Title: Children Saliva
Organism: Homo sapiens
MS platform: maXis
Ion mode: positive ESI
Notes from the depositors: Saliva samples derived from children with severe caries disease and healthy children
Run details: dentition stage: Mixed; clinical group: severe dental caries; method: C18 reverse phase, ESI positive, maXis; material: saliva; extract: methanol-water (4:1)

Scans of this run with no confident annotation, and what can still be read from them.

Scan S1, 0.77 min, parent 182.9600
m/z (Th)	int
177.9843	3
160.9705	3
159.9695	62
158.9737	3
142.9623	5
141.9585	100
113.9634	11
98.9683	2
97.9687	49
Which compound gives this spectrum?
Reads as inorganic or metal-containing ion.

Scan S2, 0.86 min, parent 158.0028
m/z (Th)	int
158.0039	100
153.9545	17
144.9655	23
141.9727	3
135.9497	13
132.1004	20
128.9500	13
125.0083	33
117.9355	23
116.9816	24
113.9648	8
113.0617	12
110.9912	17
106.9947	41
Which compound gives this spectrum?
Reads as inorganic or metal-containing ion. A better scan would help confirm this.

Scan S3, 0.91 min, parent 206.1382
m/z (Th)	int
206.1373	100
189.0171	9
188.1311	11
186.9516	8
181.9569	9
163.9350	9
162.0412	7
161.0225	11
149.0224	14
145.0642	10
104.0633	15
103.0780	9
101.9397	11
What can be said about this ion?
Ion formula probably C9H20NO4+. A better scan would help confirm this.

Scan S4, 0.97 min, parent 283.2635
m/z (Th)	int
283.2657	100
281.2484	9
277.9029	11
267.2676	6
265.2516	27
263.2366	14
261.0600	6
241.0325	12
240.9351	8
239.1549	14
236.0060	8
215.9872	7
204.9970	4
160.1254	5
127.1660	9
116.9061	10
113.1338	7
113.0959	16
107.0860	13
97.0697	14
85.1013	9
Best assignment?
Mass differences fit H2O to 265.2516. By mass alone: 85.1013 C6H13+. Formula: undetermined. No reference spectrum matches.

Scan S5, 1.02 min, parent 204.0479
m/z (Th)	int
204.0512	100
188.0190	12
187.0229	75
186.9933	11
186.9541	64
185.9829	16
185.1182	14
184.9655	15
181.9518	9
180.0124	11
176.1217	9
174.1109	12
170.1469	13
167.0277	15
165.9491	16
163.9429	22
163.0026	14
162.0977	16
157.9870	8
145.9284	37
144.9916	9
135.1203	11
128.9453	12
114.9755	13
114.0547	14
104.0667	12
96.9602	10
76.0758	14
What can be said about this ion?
By mass alone: 76.0758 C3H10NO+. Formula: undetermined. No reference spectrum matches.

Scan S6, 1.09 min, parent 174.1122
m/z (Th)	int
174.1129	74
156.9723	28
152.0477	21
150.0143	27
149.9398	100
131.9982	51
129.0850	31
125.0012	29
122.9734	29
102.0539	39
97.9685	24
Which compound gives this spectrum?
Ion formula probably C8H16NO3+. A better scan would help confirm this. Some main peaks are unassigned, so the spectrum may be mixed.

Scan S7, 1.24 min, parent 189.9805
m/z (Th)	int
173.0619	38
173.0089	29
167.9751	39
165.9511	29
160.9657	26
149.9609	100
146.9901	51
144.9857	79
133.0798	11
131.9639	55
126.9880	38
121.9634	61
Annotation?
Reads as inorganic or metal-containing ion. A better scan would help confirm this.

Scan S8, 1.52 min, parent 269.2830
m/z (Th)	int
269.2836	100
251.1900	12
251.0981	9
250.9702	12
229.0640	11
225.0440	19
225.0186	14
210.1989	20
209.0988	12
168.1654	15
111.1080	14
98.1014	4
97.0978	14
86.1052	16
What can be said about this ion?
Ion formula probably C18H37O+. A better scan would help confirm this. Some main peaks are unassigned, so the spectrum may be mixed.

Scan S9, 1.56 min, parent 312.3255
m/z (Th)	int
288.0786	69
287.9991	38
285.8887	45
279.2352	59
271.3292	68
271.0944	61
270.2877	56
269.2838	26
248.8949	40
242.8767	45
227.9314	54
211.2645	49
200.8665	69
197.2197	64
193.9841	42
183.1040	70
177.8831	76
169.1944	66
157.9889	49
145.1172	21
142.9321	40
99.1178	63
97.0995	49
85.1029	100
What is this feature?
By mass alone: 169.1944 C12H25+, 99.1178 C7H15+. Formula: undetermined. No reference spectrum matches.

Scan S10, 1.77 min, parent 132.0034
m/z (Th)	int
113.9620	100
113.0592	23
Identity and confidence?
Reads as inorganic or metal-containing ion.

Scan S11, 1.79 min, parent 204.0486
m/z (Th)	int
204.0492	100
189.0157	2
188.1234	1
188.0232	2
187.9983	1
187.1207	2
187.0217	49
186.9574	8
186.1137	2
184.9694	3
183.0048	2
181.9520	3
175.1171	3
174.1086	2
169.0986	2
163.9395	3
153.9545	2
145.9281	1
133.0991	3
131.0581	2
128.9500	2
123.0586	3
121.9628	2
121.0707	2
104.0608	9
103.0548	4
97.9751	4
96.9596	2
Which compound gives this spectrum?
Ion formula probably C8H11FNO2S+.
Peak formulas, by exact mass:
- m/z 187.0217 C8H8FO2S+ loss of NH3
- m/z 204.0492 C8H11FNO2S+ (precursor)

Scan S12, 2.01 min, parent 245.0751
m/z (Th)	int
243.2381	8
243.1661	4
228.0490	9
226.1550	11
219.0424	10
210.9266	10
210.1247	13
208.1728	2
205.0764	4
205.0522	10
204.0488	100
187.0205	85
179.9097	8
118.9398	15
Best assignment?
Ion formula probably C10H14FN2O2S+. This ion alone may not settle the call.

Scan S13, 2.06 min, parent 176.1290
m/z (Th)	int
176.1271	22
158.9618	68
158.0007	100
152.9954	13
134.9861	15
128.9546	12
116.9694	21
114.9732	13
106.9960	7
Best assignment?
Ion formula probably C8H18NO3+. Possibly formed in the source. Some main peaks are unassigned, so the spectrum may be mixed.

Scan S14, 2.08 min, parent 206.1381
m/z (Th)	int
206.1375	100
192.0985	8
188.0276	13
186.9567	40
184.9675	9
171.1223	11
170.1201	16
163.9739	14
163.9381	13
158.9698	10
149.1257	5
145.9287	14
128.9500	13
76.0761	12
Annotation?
Ion formula C9H20NO4+; adduct and structure open. A better scan would help confirm this.

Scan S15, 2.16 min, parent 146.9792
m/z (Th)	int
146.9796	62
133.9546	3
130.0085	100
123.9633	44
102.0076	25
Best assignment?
Reads as inorganic or metal-containing ion. A better scan would help confirm this.
